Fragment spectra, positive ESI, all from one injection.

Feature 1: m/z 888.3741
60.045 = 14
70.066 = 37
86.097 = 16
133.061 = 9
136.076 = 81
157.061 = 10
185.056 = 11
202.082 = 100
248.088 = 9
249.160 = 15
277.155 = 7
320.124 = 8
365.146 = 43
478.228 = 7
Ion C39H54N9O15+, likely [M+H]+ of C39H53N9O15; structure open. Estimated probability 0.78. Observed at 2.4 min.
Peak assignments: 320.124 C15H18N3O5+; 277.155 C15H21N2O3+; 249.160 C14H21N2O2+; 248.088 C8H14N3O6+; 202.082 C7H12N3O4+; 185.056 C7H9N2O4+; 157.061 C6H9N2O3+; 136.076 C8H10NO+; 133.061 C4H9N2O3+; 86.097 C5H12N+; 70.066 C4H8N+; 60.045 C2H6NO+

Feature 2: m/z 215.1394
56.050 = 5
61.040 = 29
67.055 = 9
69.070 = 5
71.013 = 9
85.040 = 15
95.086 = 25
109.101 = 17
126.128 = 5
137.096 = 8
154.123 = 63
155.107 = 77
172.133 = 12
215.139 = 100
Tentatively Dethiobiotin, CC1NC(=O)NC1CCCCCC(=O)O (C10H18N2O3, [M+H]+). Estimated probability 0.59. Observed at 2.4 min.
Peak assignments: 215.139 C10H19N2O3+ precursor; 172.133 C9H18NO2+ loss of HNCO; 155.107 C9H15O2+ loss of CH4N2O; 154.123 C9H16NO+ loss of CH3NO2; 137.096 C9H13O+ loss of CH6N2O2; 126.128 C8H16N+ loss of C2H3NO3; 109.101 C8H13+ loss of C2H6N2O3; 95.086 C7H11+ loss of C3H8N2O3; 85.040 C3H5N2O+ loss of C7H14O2; 71.013 C3H3O2+ loss of C7H16N2O; 69.070 C5H9+ loss of C5H10N2O3; 67.055 C5H7+ loss of C5H12N2O3; 56.050 C3H6N+ loss of C7H13NO3
Candidates for C10H18N2O3 [M+H]+, with the chance of each: Dethiobiotin, CC1NC(=O)NC1CCCCCC(=O)O: 0.59; other: 0.41

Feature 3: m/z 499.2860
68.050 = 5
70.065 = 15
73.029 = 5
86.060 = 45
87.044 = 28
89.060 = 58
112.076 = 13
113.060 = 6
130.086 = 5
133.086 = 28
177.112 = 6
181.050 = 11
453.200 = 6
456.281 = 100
Neutral losses: HNCO to 456.281. Small ions: 133.086 C6H13O3+, 113.060 C6H9O2+, 112.076 C6H10NO+, 89.060 C4H9O2+, 87.044 C4H7O2+, 86.060 C4H8NO+, 70.065 C4H8N+, 68.050 C4H6N+. Possible markers: 133.086 (polyethylene glycol unit), 89.060 (polyethylene glycol unit), 70.065 (proline immonium). Ranked ion formulas (unconfirmed): C21H43N2O11+ (91% of fragment height). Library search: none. Observed at 2.4 min.

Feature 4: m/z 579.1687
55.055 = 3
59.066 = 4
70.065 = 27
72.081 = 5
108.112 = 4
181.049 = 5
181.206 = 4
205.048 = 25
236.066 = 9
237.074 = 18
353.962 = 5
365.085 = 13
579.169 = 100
Small ions: 72.081 C4H10N+, 70.065 C4H8N+, 55.055 C4H7+. Possible markers: 70.065 (proline immonium). No formula scored well. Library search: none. Observed at 2.4 min.

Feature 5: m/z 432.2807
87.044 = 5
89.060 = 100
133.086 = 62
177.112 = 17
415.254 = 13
[M+NH4]+ of C18H38O10, probably Nonaethylene glycol, OCCOCCOCCOCCOCCOCCOCCOCCOCCO. Class: Organooxygen compounds. Estimated probability 0.88. Observed at 2.4 min.
Peak assignments: 415.254 C18H39O10+ loss of NH3; 177.112 C8H17O4+; 133.086 C6H13O3+; 89.060 C4H9O2+; 87.044 C4H7O2+
Candidates for C18H38O10 [M+NH4]+, with the chance of each: Nonaethylene glycol, OCCOCCOCCOCCOCCOCCOCCOCCOCCO: 0.88; other: 0.12

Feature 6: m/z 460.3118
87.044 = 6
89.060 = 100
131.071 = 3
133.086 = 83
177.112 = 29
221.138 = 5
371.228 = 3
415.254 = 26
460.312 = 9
Tentatively PEG-10EO, CCOCCOCCOCCOCCOCCOCCOCCOCCOCCO (C20H42O10, [M+NH4]+). Estimated probability 0.55. Observed at 2.5 min.
Peak assignments: 460.312 C20H46NO10+ precursor; 415.254 C18H39O10+ loss of C2H7N; 221.138 C10H21O5+; 177.112 C8H17O4+; 133.086 C6H13O3+; 89.060 C4H9O2+; 87.044 C4H7O2+
Candidates for C20H42O10 [M+NH4]+, with the chance of each: PEG-10EO, CCOCCOCCOCCOCCOCCOCCOCCOCCOCCO: 0.55; other: 0.45

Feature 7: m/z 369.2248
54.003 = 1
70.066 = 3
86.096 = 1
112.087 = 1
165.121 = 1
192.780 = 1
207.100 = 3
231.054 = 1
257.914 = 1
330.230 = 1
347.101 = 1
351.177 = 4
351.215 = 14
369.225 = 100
Neutral losses: H2O to 351.215. Ranked ion formulas (unconfirmed): C16H29N6O4+ (48% of fragment height). Top candidate: [M+H]+ of C16H28N6O4. Under C16H29N6O4+: peaks explained: 351.215 C16H27N6O3+, 207.100 C8H11N6O+, 112.087 C5H10N3+, 86.096 C5H12N+, 70.066 C4H8N+. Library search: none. Observed at 2.5 min.

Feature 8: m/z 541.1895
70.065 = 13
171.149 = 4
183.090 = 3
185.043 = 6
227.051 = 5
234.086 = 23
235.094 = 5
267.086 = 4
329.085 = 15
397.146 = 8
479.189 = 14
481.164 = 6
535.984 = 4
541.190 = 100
Small ions: 171.149 C9H19N2O+, 70.065 C4H8N+. Possible markers: 70.065 (proline immonium). No formula scored well. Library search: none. Observed at 2.5 min.

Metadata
Organism: Homo sapiens
MS platform: Q Exactive
Method: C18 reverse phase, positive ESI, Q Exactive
Clinical group: Staphylococcus aureus device infection
Extract: methanol-water (4:1)
Time: day 5
Treatment: bacteriophage therapy with antibiotics
Material: saliva swab
Project: Bacteriophage
Tags: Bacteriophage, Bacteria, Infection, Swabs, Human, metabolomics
